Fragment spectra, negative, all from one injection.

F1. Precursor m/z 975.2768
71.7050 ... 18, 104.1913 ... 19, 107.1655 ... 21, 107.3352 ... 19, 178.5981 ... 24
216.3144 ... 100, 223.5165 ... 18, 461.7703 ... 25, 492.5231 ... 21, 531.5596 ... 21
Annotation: Best ion formula, uncertain: C45H51O24-. This ion alone may not settle the call. Much of the strong signal is not assigned to this ion.

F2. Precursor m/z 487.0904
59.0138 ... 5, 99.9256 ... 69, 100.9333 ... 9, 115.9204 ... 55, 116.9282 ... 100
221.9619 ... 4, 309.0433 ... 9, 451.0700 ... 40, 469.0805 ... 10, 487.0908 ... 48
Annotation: Likely inorganic or metal-containing ion.

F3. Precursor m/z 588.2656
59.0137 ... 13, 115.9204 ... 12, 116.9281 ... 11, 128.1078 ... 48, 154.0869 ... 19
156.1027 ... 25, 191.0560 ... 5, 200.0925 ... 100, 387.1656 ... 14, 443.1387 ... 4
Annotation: Tentative formulas, best first: C27H42NO13- (score 0.88, explains 71%). Under C27H42NO13-: peaks explained: 387.1656 C18H27O9-, 200.0925 C9H14NO4-, 191.0560 C7H11O6-, 156.1027 C8H14NO2-, 154.0869 C8H12NO2-, 128.1078 C7H14NO-, 59.0137 C2H3O2-.

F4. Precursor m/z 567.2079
59.0138 ... 75 C2H3O2-, 71.0139 ... 47 C3H3O2-, 85.0295 ... 26 C4H5O2-, 89.0243 ... 49 C3H5O3-, 101.0244 ... 32 C4H5O3-
152.0114 ... 44 C7H4O4-•, 177.0545 ... 36 C10H9O3-, 179.0348 ... 27 C9H7O4-, 209.0818 ... 26 C11H13O4-, 329.1390 ... 100 C19H21O5-
Annotation: C27H35O13-; most likely C27H36O13 as [M-H]-. No structure assigned.

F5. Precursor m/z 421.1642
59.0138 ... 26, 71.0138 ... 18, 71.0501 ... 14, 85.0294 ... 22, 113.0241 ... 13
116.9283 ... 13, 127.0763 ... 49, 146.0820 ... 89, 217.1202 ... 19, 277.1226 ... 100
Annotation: Tentative formulas, best first: C17H29N2O8S- (score 0.63, explains 88%). The first would be C17H30N2O8S as [M-H]-. Under C17H29N2O8S-: peaks explained: 277.1226 C11H21N2O4S-, 146.0820 C6H12NO3-, 127.0763 C7H11O2-, 113.0241 C5H5O3-, 85.0294 C4H5O2-, 71.0501 C4H7O-, 71.0138 C3H3O2-, 59.0138 C2H3O2-.

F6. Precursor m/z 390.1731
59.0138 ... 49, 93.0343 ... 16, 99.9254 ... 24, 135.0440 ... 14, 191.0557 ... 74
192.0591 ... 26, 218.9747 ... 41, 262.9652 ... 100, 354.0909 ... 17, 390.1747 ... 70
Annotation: By mass alone: 93.0343 C6H5O-, 59.0138 C2H3O2-.

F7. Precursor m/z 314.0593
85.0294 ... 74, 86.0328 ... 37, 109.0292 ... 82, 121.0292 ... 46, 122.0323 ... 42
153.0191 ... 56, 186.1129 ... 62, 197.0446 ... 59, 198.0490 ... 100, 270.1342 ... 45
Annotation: The ion is C13H13O9-. The selected precursor is its M+1 isotope peak.

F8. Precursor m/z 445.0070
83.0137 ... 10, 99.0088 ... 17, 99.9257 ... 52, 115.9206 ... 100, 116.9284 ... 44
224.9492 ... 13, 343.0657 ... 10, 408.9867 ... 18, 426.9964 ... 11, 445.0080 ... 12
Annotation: Likely inorganic or metal-containing ion.

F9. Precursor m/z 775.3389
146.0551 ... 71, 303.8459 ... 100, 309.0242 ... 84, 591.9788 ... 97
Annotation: Best ion formula, uncertain: C36H55O18-. This ion alone may not settle the call. Much of the strong signal is not assigned to this ion.

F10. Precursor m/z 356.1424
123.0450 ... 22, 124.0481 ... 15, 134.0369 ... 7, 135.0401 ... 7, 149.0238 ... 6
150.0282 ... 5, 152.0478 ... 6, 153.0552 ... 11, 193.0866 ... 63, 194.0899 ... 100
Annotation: Precursor loses C6H10O5 to 194.0899. By mass alone: 153.0552 C8H9O3-, 149.0238 C8H5O3-, 123.0450 C7H7O2-.

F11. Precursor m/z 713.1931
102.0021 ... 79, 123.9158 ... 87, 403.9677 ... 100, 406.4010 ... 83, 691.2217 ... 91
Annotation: Best ion formula, uncertain: C31H37O19-. This ion alone may not settle the call. Much of the strong signal is not assigned to this ion.

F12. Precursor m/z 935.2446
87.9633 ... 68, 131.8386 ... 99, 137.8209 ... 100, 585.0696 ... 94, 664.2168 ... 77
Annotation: Best ion formula, uncertain: C42H47O24-. Much of the strong signal is not assigned to this ion.

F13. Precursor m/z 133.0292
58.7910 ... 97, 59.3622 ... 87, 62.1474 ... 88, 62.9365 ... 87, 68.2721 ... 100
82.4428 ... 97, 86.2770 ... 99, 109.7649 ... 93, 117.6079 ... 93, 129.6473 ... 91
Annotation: The ion is C8H5O2-. This ion alone may not settle the call. Much of the strong signal is not assigned to this ion.

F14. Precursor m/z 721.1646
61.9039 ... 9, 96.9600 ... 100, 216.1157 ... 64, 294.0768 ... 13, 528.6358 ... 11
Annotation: Tentative formulas, best first: C29H37O19S- (score 0.73, explains 77%). The first would be C29H38O19S as [M-H]-.

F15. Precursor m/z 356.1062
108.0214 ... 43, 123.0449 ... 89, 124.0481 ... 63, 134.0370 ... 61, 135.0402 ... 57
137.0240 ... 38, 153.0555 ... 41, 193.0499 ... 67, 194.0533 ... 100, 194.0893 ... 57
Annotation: C16H19O9-; most likely C16H20O9 as [M-H]-. No structure assigned. The selected precursor is its M+1 isotope peak.
